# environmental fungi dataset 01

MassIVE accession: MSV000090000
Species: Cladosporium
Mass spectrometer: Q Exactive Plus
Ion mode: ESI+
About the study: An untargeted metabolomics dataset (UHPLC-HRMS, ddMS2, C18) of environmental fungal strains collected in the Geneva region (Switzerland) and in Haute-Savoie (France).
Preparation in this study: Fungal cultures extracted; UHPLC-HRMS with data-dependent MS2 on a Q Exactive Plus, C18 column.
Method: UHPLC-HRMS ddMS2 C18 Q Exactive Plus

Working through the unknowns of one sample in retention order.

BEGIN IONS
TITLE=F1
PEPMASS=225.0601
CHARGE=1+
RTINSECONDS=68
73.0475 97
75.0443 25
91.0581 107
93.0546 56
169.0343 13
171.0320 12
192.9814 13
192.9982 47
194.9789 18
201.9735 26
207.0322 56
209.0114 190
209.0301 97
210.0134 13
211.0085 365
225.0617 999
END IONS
No annotation.

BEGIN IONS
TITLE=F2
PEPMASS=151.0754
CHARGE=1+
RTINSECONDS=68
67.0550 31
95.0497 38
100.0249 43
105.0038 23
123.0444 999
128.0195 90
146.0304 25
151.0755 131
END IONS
Unknown.

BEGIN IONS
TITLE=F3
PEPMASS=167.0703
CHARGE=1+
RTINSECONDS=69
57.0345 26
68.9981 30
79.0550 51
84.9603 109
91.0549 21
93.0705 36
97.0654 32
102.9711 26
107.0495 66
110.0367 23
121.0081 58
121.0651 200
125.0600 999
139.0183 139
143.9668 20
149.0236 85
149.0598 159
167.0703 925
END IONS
Not annotated.

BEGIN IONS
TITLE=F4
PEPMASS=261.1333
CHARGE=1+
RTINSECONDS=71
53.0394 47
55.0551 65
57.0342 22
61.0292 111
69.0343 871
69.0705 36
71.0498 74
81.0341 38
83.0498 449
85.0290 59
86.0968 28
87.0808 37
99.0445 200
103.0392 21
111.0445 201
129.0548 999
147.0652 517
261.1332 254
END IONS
Unassigned.

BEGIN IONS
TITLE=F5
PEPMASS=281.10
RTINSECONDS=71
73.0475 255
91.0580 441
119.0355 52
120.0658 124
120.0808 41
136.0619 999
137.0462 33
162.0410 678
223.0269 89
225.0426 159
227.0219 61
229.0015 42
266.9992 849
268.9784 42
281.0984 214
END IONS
No confident match or formula.

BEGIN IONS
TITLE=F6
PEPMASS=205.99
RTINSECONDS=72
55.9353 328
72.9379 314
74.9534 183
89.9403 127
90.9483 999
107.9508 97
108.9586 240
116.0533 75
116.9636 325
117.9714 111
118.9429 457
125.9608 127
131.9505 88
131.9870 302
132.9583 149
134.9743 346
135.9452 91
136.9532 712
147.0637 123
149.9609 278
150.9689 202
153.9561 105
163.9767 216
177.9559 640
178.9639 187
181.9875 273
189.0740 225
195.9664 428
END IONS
Likely inorganic or metal-containing ion.

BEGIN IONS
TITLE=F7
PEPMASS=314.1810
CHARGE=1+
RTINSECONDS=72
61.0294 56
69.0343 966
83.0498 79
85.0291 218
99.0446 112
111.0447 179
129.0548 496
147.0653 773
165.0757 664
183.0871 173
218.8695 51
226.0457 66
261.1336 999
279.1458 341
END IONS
Unknown.

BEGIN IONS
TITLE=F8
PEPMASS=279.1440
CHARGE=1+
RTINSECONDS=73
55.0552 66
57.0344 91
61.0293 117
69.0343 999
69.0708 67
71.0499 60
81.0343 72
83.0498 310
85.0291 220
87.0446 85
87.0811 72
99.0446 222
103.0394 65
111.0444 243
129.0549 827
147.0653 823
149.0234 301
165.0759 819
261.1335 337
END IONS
No annotation.

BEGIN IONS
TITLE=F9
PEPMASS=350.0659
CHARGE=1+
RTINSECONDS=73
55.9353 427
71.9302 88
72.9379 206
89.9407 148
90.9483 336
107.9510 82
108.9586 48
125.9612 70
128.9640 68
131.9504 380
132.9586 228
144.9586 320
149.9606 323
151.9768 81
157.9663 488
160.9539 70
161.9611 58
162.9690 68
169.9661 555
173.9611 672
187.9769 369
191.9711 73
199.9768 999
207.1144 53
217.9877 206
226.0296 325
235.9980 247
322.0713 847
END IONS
Likely inorganic or metal-containing ion.

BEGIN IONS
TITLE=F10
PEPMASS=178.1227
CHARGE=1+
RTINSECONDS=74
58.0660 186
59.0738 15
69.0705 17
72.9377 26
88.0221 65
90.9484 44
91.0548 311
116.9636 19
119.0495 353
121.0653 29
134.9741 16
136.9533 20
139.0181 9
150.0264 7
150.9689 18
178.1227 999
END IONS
Not annotated.

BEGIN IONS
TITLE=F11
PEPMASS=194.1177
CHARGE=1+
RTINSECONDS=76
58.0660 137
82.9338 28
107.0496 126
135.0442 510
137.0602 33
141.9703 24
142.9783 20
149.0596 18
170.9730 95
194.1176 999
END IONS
No confident match or formula.

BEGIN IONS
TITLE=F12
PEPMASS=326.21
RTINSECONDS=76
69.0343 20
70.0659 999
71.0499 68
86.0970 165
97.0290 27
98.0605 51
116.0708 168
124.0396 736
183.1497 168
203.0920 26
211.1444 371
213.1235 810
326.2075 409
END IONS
No confident match or formula.

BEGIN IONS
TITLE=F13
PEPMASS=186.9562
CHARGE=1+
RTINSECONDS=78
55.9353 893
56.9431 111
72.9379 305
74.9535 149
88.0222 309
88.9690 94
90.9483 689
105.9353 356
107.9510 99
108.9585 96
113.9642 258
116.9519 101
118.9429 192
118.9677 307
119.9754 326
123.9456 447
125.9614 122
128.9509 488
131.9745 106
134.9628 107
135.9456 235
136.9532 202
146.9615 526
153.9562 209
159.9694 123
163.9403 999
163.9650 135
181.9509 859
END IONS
Likely inorganic or metal-containing ion.

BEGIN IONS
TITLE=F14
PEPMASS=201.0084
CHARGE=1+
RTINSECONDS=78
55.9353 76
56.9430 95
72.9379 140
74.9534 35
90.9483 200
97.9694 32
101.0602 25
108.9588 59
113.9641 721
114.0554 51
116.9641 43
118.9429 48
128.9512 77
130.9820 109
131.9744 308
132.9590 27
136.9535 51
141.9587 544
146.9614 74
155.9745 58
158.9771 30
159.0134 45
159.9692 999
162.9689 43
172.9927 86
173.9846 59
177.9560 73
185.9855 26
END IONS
Likely inorganic or metal-containing ion.

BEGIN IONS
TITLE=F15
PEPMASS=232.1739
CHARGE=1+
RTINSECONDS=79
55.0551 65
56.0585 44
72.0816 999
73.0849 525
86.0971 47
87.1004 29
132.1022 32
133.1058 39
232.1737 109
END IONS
Likely formula C11H22N2O3 ([M+H]+, ion C11H23N2O3+). Class: Carboxylic acids and derivatives. The selected precursor is its M+1 isotope peak.

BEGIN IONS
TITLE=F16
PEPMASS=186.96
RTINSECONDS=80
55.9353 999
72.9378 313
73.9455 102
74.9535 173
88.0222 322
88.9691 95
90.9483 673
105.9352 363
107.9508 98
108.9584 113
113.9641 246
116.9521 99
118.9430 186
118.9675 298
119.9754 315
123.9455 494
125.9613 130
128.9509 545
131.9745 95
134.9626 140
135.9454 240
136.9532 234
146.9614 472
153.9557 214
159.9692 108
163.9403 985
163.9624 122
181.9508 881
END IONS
Likely inorganic or metal-containing ion.

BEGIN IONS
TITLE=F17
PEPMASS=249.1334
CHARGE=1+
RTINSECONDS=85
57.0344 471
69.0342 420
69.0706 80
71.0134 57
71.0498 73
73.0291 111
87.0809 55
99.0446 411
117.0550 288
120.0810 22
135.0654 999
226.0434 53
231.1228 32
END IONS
Unknown.

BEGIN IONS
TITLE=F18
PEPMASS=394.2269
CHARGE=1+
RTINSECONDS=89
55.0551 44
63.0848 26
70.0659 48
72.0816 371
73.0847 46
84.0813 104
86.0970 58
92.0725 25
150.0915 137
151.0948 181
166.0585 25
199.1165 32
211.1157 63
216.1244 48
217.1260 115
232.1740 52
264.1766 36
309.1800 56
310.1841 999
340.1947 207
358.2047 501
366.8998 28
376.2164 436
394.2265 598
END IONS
Unknown.

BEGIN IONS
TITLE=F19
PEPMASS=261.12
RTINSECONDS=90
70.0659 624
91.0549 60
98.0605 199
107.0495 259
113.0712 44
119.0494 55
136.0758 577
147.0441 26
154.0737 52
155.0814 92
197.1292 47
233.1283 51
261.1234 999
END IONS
Unassigned.
